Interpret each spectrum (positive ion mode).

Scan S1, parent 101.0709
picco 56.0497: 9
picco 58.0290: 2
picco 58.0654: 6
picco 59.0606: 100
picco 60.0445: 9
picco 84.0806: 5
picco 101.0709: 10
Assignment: Precursor loses C2H2O to 59.0606. Fragment formulas: 60.0445 C2H6NO+, 59.0606 C2H7N2+, 58.0654 C3H8N+, 56.0497 C3H6N+. Likely formula C4H8N2O ([M+H]+, ion C4H9N2O+). Elutes at 645 s.

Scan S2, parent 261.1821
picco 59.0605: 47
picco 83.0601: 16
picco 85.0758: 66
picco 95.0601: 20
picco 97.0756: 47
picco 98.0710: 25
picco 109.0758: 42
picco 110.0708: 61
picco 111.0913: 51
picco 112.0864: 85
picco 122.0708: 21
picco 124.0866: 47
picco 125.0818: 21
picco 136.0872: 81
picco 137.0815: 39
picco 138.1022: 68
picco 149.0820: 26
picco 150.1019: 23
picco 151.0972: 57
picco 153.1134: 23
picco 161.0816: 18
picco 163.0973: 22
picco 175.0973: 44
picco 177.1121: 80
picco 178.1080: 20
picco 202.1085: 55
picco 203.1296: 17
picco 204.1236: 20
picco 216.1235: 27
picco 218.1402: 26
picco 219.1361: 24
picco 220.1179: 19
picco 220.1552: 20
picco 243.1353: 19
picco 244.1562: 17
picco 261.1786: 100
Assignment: Precursor loses NH3 to 244.1562, C3H6 to 219.1361, C2H7N to 216.1235, C3H9N to 202.1085. Fragments with one fitting formula: 138.1022 C7H12N3+, 136.0872 C7H10N3+, 112.0864 C5H10N3+. No confident formula. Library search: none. Elutes at 650 s.

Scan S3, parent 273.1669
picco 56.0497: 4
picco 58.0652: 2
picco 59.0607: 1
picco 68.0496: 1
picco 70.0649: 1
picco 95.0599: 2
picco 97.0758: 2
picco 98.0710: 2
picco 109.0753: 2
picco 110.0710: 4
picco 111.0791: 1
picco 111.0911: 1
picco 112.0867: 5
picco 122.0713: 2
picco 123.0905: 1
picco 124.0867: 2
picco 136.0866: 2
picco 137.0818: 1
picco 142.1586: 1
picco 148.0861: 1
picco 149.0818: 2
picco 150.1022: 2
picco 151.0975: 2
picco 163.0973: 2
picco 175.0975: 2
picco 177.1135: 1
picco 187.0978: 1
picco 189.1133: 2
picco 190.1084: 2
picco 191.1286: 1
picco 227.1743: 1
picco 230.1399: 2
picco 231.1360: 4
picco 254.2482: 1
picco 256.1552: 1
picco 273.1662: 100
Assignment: Fragments with one fitting formula: 112.0867 C5H10N3+, 110.0710 C5H8N3+, 56.0497 C3H6N+. No confident formula. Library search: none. Elutes at 641 s.

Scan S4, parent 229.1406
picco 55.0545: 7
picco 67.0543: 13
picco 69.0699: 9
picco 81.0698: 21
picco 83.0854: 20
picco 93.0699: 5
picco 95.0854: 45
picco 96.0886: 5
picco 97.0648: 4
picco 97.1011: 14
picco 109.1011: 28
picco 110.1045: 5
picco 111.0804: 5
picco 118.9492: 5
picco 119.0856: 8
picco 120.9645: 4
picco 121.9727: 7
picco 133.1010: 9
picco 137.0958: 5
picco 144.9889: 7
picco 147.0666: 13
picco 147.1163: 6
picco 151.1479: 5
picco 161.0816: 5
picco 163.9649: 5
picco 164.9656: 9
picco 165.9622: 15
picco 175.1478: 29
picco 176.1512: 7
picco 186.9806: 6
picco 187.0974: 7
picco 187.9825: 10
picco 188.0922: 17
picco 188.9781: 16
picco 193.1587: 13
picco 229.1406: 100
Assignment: No confident formula. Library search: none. Elutes at 644 s.

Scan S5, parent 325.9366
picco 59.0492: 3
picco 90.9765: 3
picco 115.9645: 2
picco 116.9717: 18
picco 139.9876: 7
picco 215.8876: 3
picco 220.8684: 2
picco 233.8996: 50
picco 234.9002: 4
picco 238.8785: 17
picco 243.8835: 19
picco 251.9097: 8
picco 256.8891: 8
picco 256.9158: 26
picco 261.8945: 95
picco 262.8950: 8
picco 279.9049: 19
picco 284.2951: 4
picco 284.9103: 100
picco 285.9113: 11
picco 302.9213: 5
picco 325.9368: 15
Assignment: Likely inorganic or metal-containing ion. Elutes at 642 s.

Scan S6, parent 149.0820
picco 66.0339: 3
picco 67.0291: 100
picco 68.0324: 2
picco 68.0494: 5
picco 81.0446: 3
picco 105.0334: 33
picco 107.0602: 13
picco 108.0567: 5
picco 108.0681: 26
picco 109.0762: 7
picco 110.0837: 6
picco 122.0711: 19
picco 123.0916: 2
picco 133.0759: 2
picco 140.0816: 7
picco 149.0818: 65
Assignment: Precursor loses HCN to 122.0711. Peaks explained: 122.0711 C6H8N3+, 109.0762 C6H9N2+, 107.0602 C6H7N2+, 67.0291 C3H3N2+. Likely formula C7H8N4 ([M+H]+, ion C7H9N4+). Elutes at 642 s.
Candidates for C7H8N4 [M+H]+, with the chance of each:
  (4,6-Dimethylpyrimidin-2-yl)cyanamide, Cc1cc(C)nc(NC#N)n1 0.18
  (2,6-dimethylpyrimidin-4-yl)cyanamide, Cc1cc(NC#N)nc(C)n1 0.10
  5,7-dimethyl-[1,2,4]triazolo[1,5-a]pyrimidine, Cc1cc(C)n2ncnc2n1 0.06
  something else 0.66

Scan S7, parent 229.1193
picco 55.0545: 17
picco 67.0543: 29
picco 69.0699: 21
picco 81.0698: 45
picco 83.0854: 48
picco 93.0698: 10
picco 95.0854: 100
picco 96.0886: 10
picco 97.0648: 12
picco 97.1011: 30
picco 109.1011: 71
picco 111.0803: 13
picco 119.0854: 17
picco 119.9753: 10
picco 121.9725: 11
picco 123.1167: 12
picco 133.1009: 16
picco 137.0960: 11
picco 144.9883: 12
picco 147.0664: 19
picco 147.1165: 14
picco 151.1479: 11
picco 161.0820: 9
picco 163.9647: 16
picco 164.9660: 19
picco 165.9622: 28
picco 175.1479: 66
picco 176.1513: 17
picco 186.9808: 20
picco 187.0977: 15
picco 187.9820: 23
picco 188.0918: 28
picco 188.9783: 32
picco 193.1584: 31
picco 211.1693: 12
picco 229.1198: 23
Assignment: Tentative composition C11H13N6+. This spectrum alone may not be enough to confirm it. Elutes at 645 s.

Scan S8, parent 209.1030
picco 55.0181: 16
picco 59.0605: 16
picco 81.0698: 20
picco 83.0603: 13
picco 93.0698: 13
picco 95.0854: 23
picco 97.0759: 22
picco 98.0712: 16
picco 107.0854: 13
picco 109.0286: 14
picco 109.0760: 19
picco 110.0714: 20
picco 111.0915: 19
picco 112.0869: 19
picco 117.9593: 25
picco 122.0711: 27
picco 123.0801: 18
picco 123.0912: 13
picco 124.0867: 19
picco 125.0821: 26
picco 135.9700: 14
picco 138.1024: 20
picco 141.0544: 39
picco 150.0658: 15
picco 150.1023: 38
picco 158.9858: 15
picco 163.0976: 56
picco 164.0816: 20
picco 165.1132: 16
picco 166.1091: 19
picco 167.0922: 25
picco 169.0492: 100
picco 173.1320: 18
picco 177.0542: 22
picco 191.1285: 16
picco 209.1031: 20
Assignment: Precursor loses C2H2O to 167.0922, CO2 to 165.1132, CH3NO to 164.0816, CH2O2 to 163.0976. Likely formula C9H12N4O2 ([M+H]+, ion C9H13N4O2+). This scan alone may not settle the call. Elutes at 641 s.

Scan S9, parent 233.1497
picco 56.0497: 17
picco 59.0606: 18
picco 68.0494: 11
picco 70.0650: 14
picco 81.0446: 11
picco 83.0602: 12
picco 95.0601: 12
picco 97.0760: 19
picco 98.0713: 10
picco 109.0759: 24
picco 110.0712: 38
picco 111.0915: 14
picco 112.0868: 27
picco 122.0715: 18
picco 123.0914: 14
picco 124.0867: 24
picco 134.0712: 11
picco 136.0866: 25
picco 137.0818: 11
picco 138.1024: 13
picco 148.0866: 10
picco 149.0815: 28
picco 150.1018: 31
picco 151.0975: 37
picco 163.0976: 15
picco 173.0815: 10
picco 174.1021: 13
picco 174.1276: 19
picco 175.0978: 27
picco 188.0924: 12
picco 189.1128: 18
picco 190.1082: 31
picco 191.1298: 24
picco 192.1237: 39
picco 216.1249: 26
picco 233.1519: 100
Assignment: Precursor loses C2H7N to 188.0924. Tentative composition C11H17N6+. This ion alone may not settle the call. Elutes at 644 s.

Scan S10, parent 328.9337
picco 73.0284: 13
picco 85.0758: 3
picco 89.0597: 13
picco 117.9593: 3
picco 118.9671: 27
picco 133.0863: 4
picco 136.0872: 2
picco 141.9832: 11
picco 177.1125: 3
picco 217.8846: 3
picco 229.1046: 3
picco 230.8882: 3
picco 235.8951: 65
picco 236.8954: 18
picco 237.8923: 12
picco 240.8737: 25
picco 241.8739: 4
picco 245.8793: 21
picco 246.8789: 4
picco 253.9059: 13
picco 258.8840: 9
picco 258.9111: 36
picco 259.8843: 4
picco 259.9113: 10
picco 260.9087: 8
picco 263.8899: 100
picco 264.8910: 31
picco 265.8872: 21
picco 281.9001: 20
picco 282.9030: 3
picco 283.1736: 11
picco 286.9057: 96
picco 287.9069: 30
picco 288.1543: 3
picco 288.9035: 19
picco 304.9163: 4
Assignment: Likely inorganic or metal-containing ion. Elutes at 640 s.

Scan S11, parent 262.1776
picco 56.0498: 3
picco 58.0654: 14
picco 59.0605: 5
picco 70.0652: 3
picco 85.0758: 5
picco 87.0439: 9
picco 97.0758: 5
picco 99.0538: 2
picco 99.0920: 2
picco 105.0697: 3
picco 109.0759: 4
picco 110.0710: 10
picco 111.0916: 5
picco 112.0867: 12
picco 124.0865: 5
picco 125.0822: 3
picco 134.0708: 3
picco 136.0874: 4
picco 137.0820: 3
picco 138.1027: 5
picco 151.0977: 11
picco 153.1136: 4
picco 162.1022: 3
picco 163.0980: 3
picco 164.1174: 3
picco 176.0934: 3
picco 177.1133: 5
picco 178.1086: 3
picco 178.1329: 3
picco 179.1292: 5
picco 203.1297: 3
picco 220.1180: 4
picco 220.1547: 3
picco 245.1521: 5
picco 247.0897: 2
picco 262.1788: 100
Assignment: Precursor loses NH3 to 245.1521. Tentative composition C14H25NNaO2+. This ion alone may not settle the call. Elutes at 647 s.

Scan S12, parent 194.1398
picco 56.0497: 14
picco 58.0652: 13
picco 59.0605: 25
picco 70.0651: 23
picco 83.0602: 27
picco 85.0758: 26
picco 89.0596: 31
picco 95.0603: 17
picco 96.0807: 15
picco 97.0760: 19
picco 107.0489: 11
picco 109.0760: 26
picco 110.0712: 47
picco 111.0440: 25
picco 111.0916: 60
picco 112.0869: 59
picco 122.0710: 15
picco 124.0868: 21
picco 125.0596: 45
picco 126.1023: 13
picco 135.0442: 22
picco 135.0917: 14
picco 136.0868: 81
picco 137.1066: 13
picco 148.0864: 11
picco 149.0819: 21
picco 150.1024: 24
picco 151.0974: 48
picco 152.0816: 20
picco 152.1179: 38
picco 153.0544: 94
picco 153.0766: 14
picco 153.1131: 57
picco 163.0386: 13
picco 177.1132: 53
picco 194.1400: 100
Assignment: Precursor loses NH3 to 177.1132, C2H7N to 149.0819. Peaks explained: 136.0868 C7H10N3+, 112.0869 C5H10N3+, 111.0916 C6H11N2+. Tentative composition C9H16N5+. Elutes at 646 s.

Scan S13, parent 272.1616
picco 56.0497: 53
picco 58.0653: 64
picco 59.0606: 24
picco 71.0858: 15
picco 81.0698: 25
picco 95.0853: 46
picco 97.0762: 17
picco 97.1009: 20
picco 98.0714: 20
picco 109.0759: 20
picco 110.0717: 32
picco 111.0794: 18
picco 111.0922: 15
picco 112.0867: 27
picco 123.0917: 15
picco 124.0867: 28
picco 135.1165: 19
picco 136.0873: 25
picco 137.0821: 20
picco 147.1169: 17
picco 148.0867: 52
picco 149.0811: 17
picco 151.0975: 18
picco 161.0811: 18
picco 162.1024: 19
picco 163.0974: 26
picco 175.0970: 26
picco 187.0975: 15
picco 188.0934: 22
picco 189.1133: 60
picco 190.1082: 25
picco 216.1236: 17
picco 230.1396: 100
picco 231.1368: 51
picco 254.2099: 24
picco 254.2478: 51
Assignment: Fragments with one fitting formula: 95.0853 C7H11+, 58.0653 C3H8N+, 56.0497 C3H6N+. Tentative formulas, best first: C13H18N7+ 0.11. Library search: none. Elutes at 647 s.

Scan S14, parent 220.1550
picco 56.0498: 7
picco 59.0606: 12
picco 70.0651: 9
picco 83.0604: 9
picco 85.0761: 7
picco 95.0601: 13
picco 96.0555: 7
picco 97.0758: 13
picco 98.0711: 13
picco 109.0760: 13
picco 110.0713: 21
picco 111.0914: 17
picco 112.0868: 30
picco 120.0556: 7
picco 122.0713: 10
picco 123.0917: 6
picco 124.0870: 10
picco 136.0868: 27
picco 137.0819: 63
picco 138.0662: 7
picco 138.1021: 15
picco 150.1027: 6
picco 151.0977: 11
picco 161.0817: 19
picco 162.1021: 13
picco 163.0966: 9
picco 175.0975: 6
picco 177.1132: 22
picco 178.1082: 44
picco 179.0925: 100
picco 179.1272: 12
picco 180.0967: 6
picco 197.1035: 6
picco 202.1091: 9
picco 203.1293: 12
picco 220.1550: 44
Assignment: Precursor loses NH3 to 203.1293, C3H6 to 178.1082, C3H9N to 161.0817. Fragment formulas: 178.1082 C8H12N5+, 137.0819 C6H9N4+, 136.0868 C7H10N3+, 112.0868 C5H10N3+. Tentative composition C11H18N5+. Elutes at 648 s.

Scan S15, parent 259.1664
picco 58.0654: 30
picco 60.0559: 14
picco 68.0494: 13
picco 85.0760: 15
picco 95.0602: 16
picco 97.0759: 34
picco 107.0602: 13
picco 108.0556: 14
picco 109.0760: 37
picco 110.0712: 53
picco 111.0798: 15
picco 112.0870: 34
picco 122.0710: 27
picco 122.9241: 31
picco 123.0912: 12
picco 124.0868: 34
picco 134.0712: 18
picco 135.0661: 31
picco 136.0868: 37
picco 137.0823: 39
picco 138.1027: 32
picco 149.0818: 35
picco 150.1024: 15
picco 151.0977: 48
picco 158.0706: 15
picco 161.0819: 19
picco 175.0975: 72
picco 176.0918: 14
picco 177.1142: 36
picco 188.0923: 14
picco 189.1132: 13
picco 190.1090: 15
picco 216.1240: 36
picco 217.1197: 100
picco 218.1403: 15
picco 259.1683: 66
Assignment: Precursor loses C3H6 to 217.1197. Tentative composition C13H19N6+. This ion alone may not settle the call. Elutes at 646 s.

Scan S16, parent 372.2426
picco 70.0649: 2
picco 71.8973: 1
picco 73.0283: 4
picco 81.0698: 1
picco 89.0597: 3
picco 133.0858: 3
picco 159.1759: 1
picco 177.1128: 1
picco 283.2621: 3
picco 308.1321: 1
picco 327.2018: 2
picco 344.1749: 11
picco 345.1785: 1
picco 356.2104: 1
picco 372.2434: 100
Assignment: Peaks explained: 356.2104 C24H26N3+, 81.0698 C6H9+, 70.0649 C4H8N+. Tentative composition C25H30N3+. Elutes at 643 s.

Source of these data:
Source given for the study: built environment
Acquired on: Q Exactive
Study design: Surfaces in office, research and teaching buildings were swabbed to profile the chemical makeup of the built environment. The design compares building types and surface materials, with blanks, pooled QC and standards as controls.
Method: C18 positive ESI Q Exactive Plus
Extract: 50% ethanol
Setting: office building
Surface location: door_handle_labOrOffice
Study: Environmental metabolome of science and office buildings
